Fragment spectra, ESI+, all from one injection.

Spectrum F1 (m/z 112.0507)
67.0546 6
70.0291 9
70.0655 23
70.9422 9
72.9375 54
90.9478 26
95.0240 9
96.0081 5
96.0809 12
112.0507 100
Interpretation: C4H6N3O+; most likely C4H5N3O as [M+H]+. No structure assigned. RT 20 s.

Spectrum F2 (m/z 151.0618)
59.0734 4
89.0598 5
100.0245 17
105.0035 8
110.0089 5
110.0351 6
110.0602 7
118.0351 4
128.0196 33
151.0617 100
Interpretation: Ion formula C5H12NO2S+; adduct and structure open. What was isolated is the M+1 isotope of that ion. RT 28 s.

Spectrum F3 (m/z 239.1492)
73.0288 12 C3H5O2+
89.0599 63 C4H9O2+
109.0650 8 C7H9O+
133.0864 20 C6H13O3+
144.0811 100
145.0846 9
159.1174 7
195.1236 15 C8H19O5+ (loss of C2H4O)
199.1390 7
234.9604 7
Interpretation: Tentative composition C10H23O6+. Confidence 0.71. RT 150 s.

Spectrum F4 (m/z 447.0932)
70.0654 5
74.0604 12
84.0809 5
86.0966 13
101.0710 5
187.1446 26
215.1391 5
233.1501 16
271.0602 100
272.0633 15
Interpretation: Neutral losses: C6H8O6 to 271.0602. Fragments with one fitting formula: 101.0710 C4H9N2O+, 86.0966 C5H12N+, 84.0809 C5H10N+, 74.0604 C3H8NO+, 70.0654 C4H8N+. RT 161 s.

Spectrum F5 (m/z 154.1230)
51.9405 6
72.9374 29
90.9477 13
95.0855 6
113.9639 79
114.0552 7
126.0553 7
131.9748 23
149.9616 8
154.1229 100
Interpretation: Tentative composition C9H16NO+. This scan alone may not settle the call. Some main peaks are unassigned, so the spectrum may be mixed. RT 164 s.

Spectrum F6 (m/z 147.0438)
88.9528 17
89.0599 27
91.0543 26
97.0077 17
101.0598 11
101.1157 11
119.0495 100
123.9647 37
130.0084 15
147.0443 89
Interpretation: Ion formula C9H7O2+; adduct and structure open. RT 168 s.

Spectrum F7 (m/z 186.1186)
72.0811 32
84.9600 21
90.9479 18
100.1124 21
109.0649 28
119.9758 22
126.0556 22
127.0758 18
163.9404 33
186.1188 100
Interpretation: No annotation. RT 169 s.

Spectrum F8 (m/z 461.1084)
85.0285 6 C4H5O2+
126.0223 17
159.1169 6 C12H15+
178.1942 6
208.0646 6
221.2641 5
227.1432 7
283.9918 6
285.0760 100 C16H13O5+
286.0793 18
Interpretation: Tentative composition C22H21O11+. Confidence 0.73. RT 192 s.

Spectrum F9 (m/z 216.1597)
80.9480 55
81.0701 18 C6H9+
91.8902 12
121.1016 16 C9H13+ (loss of C2H9NO3)
135.1173 41 C10H15+ (loss of CH7NO3)
152.1437 23 C10H18N+ (loss of CH2O2 + H2O)
153.1276 13 C10H17O+ (loss of CH5NO2)
163.1119 12 C11H15O+ (loss of 2 H2O + NH3)
170.1537 13 C10H20NO+ (loss of CH2O2)
198.1495 100 C11H20NO2+ (loss of H2O)
Interpretation: C11H22NO3+; most likely C11H21NO3 as [M+H]+. No structure assigned. Confidence 0.84. RT 194 s.
Possible structures for C11H21NO3 [M+H]+ (probability): 11-amino-11-oxoundecanoic acid, NC(=O)CCCCCCCCCC(=O)O (in silico) 0.17 | something else 0.83

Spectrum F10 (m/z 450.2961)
95.0604 16 C5H7N2+
110.0678 10
110.0715 77 C5H8N3+
112.0874 9 C5H10N3+
133.1016 10 C10H13+
156.0771 26 C6H10N3O2+
284.1225 8
334.1137 8
404.2913 22 C23H38N3O3+ (loss of CH2O2)
450.2968 100 C24H40N3O5+ (precursor)
Interpretation: Tentative composition C24H40N3O5+. Confidence 0.74. RT 207 s.

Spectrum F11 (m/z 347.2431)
67.0546 13 C5H7+
81.0701 14 C6H9+
95.0857 17 C7H11+
109.1015 12 C8H13+
121.1014 14 C9H13+
167.1069 16 C10H15O2+
275.2006 60 C18H27O2+ (loss of H8O4)
276.2039 14
293.2114 100 C18H29O3+ (loss of 3 H2O)
294.2143 17
Interpretation: C18H35O6+; most likely C18H34O6 as [M+H]+. No structure assigned. Likely class: Fatty Acyls. Confidence 0.98. RT 226 s.
Possible structures for C18H34O6 [M+H]+ (probability): Phloionic acid, O=C(O)CCCCCCCC(O)C(O)CCCCCCCC(=O)O 0.30 | something else 0.70

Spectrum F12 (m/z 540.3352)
91.8899 14
95.0856 18 C7H11+
109.1014 13 C8H13+
126.0223 100 C2H8NO3S+
148.0042 26
149.9998 14
159.1169 32 C12H15+
161.1328 15 C12H17+
253.1952 14 C19H25+
504.3137 17 C29H46NO4S+ (loss of 2 H2O)
Interpretation: Tentative composition C29H50NO6S+. Another ion of the same compound would help confirm this. Confidence 0.87. RT 233 s.

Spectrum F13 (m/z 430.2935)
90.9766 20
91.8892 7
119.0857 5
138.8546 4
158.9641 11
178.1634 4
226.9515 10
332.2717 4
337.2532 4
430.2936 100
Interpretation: Ion formula C24H41NNaO4+; adduct and structure open. Another ion of the same compound would help confirm this. RT 235 s.

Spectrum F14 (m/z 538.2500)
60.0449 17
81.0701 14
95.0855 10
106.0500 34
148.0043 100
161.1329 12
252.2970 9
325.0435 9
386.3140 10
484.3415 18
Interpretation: Fragments with one fitting formula: 161.1329 C12H17+, 106.0500 C3H8NO3+, 95.0855 C7H11+, 81.0701 C6H9+, 60.0449 C2H6NO+. RT 242 s.

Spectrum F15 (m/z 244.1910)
90.9766 14
97.1014 16 C7H13+
107.0856 21 C8H11+
107.9669 17
121.1015 19 C9H13+
163.1481 18 C12H19+ (loss of CH7NO3)
169.0863 18
180.1750 27 C12H22N+ (loss of CH2O2 + H2O)
226.1801 100 C13H24NO2+ (loss of H2O)
227.1836 19
Interpretation: Tentatively N-Undecanoylglycine, CCCCCCCCCCC(=O)NCC(=O)O or a related isomer (C13H25NO3, [M+H]+). Confidence 0.58. RT 262 s.
Possible structures for C13H25NO3 [M+H]+ (probability): N-Undecanoylglycine, CCCCCCCCCCC(=O)NCC(=O)O 0.45 | something else 0.55

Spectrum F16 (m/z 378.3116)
59.9193 6
80.9482 10
90.9769 10
106.9508 8
172.2094 7
201.2044 7
305.2954 44 C20H37N2+ (loss of C2H3NO2)
306.2990 17
332.3061 50 C21H38N3+ (loss of CH2O2)
378.3119 100 C22H40N3O2+ (precursor)
Interpretation: Tentative composition C22H40N3O2+. Confidence 0.60. RT 265 s.

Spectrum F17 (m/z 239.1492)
73.0288 27 C3H5O2+
89.0598 100 C4H9O2+
90.9769 32
91.0542 50 C7H7+
100.1121 65
121.1016 21 C9H13+
123.0807 53 C8H11O+
133.0865 40 C6H13O3+
146.0603 51
147.0682 39
Interpretation: Likely pentaethylene glycol, OCCOCCOCCOCCOCCO (C10H22O6, [M+H]+). Likely class: Organooxygen compounds. Confidence 0.71. RT 270 s.
Possible structures for C10H22O6 [M+H]+ (probability): pentaethylene glycol, OCCOCCOCCOCCOCCO 0.71 | something else 0.29

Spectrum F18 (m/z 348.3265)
57.0340 13 C3H5O+
58.0656 11 C3H8N+
80.9480 9
82.9451 32
90.9768 9
117.0700 20 C9H9+
135.0809 84 C9H11O+
136.0840 10
212.2376 27 C14H30N+
348.3262 100 C23H42NO+ (precursor)
Interpretation: Likely CCCCCCCCCCCC[N+](C)(C)C(C)C(O)c1ccccc1 or a close isomer (C23H42NO, [M]+). Likely class: Benzene and substituted derivatives. Confidence 0.72. RT 281 s.
Possible structures for C23H42NO [M]+ (probability): CCCCCCCCCCCC[N+](C)(C)C(C)C(O)c1ccccc1 0.72 | something else 0.28

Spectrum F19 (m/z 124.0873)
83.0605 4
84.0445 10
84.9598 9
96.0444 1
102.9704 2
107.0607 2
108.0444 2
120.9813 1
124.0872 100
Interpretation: Tentative composition C6H10N3+. The call may need more than this one scan. RT 362 s.

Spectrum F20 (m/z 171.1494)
72.0447 9 C3H6NO+ (loss of C6H13N)
72.0811 8 C4H10N+ (loss of C5H9NO)
83.0858 5 C6H11+ (loss of C3H8N2O)
86.0967 6 C5H12N+ (loss of C4H7NO)
89.0710 12 C3H9N2O+ (loss of C6H10)
95.0857 4 C7H11+ (loss of C2H8N2O)
100.1122 100 C6H14N+ (loss of C3H5NO)
101.1158 7
128.1436 10 C8H18N+ (loss of HNCO)
171.1494 18 C9H19N2O+ (precursor)
Interpretation: C9H19N2O+; most likely C9H18N2O as [M+H]+. No structure assigned. Confidence 0.88. RT 406 s.
Possible structures for C9H18N2O [M+H]+ (probability): 2-amino-N-cyclohexylpropanamide, CC(N)C(=O)NC1CCCCC1 0.21 | something else 0.79

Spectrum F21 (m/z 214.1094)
95.0856 44
97.0649 19
100.1123 19
132.0560 32 C7H6N3+ (loss of C4H6N2)
133.0639 22 C7H7N3+•
134.0717 24 C7H8N3+ (loss of C4H4N2)
173.0828 68 C9H9N4+ (loss of C2H3N)
174.0906 100 C9H10N4+•
175.0980 22 C9H11N4+ (loss of C2HN)
214.1089 50 C11H12N5+ (precursor)
Interpretation: Tentative composition C11H12N5+. Confidence 0.57. RT 444 s.

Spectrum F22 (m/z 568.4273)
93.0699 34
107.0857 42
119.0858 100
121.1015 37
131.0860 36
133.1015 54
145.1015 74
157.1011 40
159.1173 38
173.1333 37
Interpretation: Fragments with one fitting formula: 173.1333 C13H17+, 159.1173 C12H15+, 157.1011 C12H13+, 145.1015 C11H13+, 133.1015 C10H13+, 131.0860 C10H11+, 121.1015 C9H13+, 119.0858 C9H11+, 107.0857 C8H11+, 93.0699 C7H9+. Tentative formulas, best first: C38H54N3O+ (100% of fragment height). RT 446 s.

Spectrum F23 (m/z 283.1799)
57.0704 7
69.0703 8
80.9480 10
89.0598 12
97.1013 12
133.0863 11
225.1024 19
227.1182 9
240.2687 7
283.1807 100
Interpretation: Neutral losses: C4H8 to 227.1182. Fragments with one fitting formula: 133.0863 C6H13O3+, 97.1013 C7H13+, 89.0598 C4H9O2+, 69.0703 C5H9+, 57.0704 C4H9+. Possible markers: 133.0863 (polyethylene glycol unit), 89.0598 (polyethylene glycol unit). Tentative formulas, best first: C10H27N4O3S+ (65% of fragment height). RT 491 s.

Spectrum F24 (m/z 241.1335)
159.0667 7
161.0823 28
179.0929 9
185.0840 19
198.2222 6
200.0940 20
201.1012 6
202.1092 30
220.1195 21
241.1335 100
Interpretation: No confident match or formula. RT 491 s.

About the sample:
Sample origin: Mus musculus
Acquired on: Q Exactive
Preparation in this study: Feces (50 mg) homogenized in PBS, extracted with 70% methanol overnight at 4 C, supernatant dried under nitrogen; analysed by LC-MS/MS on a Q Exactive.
Material: feces
Treatment: mono-colonized with Parabacteroides merdae
Title: Mono-Colonized GF Reporter Mice
Tags: Germ-free, Mouse
